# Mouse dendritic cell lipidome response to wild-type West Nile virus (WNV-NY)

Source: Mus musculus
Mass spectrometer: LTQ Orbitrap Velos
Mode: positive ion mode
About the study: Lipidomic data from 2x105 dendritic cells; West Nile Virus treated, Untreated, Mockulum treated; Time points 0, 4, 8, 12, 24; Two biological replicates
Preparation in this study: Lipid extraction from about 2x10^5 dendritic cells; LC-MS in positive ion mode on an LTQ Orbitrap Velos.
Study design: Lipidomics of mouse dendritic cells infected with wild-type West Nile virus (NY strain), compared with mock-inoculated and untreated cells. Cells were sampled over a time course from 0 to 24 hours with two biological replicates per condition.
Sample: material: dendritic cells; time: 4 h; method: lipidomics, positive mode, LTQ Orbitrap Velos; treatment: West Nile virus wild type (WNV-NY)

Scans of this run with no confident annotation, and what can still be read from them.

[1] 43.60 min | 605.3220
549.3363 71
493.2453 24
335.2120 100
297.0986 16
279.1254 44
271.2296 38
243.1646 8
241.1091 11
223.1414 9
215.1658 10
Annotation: [M+H]+ of C33H50O6P2, probably Bis (2,4-di-tert-butylphenyl) pentaerythritol diphosphite, CC(C)(C)c1ccc(OP2OCC3(CO2)COP(Oc2ccc(C(C)(C)C)cc2C(C)(C)C)OC3)c(C(C)(C)C)c1. A better scan would help confirm this. (p = 0.73).
Fragment ions: m/z 215.1658 C12H23O3+ | m/z 271.2296 C16H31O3+
Structure candidates for C33H50O6P2 [M+H]+, most likely first: Bis (2,4-di-tert-butylphenyl) pentaerythritol diphosphite, CC(C)(C)c1ccc(OP2OCC3(CO2)COP(Oc2ccc(C(C)(C)C)cc2C(C)(C)C)OC3)c(C(C)(C)C)c1 0.73 | other 0.27

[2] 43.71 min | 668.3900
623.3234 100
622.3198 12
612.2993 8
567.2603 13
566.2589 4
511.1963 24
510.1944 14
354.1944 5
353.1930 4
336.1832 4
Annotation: Candidate ion formulas, none certain: C31H58NO14+, score 0.19. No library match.

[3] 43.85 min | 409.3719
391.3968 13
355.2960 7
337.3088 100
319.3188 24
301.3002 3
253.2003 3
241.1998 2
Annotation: Composition C26H49O3+; not identified further. A better scan would help confirm this.

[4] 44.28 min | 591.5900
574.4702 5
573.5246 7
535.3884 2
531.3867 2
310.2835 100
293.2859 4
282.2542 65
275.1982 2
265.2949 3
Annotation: Best ion formula, uncertain: C38H75N2O2+. A better scan would help confirm this. Much of the strong signal is not assigned to this ion.

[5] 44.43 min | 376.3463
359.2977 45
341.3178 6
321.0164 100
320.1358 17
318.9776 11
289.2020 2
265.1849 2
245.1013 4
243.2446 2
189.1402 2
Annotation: Best ion formula, uncertain: C21H46NO4+. A better scan would help confirm this.

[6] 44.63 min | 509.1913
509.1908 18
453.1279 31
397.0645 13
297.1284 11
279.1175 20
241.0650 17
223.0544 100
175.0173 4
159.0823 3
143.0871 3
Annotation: Likely metal adduct ion. (p = 0.66)

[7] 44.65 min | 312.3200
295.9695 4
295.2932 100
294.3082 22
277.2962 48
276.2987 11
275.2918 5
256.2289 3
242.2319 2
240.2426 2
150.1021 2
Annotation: Precursor loses NH3 to 295.2932, H2O to 294.3082, 2 H2O to 276.2987. No formula scored well. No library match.

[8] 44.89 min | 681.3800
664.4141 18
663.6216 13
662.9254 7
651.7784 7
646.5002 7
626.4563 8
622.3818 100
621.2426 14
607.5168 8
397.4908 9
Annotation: No formula scored well. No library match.

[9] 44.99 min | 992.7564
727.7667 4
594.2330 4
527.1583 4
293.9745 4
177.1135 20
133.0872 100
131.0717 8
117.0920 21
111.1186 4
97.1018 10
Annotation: Tentatively CCCCCCCCCCCCCCCCCCOCCOCCOCCOCCOCCOCCOCCOCCOCCOCCOCCOCCOCCOCCOCCOCCO or a related isomer (C50H102O17, [M+NH4]+). (p = 0.52).
Fragment ions: m/z 97.1018 C7H13+ | m/z 111.1186 C8H15+ | m/z 117.0920 C6H13O2+ | m/z 131.0717 C6H11O3+ | m/z 133.0872 C6H13O3+ | m/z 177.1135 C8H17O4+
Structure candidates for C50H102O17 [M+NH4]+, most likely first: CCCCCCCCCCCCCCCCCCOCCOCCOCCOCCOCCOCCOCCOCCOCCOCCOCCOCCOCCOCCOCCOCCO 0.30 | CC(C)CCCCCCCCCCCCCCCOCCOCCOCCOCCOCCOCCOCCOCCOCCOCCOCCOCCOCCOCCOCCOCCO 0.05 | other 0.65

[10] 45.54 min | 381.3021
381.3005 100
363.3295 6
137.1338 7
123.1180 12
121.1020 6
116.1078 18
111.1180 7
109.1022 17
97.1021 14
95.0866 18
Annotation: Best ion formula, uncertain: C23H41O4+. (p = 0.85).
Fragment ions: m/z 95.0866 C7H11+ | m/z 97.1021 C7H13+ | m/z 109.1022 C8H13+ | m/z 111.1180 C8H15+ | m/z 121.1020 C9H13+ | m/z 123.1180 C9H15+ | m/z 137.1338 C10H17+ | m/z 381.3005 C23H41O4+ (precursor)

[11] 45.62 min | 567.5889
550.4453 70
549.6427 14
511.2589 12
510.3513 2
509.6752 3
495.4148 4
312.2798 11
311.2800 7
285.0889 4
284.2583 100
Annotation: Best ion formula, uncertain: C36H75N2O2+. A better scan would help confirm this.

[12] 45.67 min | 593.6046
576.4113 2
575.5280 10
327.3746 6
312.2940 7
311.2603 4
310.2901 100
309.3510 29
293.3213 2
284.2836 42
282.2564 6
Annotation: Likely CCCCCCCCCCCCCCCCCC(=O)NCCNC(=O)CCCCCCCCCCCCCCCCC or a close isomer (C38H76N2O2, [M+H]+). A better scan would help confirm this. (p = 0.71).
Fragment ions: m/z 327.3746 C21H47N2+
Structure candidates for C38H76N2O2 [M+H]+, most likely first: CCCCCCCCCCCCCCCCCC(=O)NCCNC(=O)CCCCCCCCCCCCCCCCC 0.71 | other 0.29

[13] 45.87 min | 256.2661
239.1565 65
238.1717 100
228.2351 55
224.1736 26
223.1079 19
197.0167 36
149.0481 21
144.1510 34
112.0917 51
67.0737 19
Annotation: Precursor loses C2H4 to 228.2351. No formula scored well. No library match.

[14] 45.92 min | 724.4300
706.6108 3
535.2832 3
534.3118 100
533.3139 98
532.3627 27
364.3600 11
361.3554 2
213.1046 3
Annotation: No formula scored well. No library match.

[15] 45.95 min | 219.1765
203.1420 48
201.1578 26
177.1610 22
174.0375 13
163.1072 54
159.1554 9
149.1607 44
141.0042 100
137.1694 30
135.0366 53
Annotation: Composition C15H23O+; not identified further. A better scan would help confirm this. Much of the strong signal is not assigned to this ion.
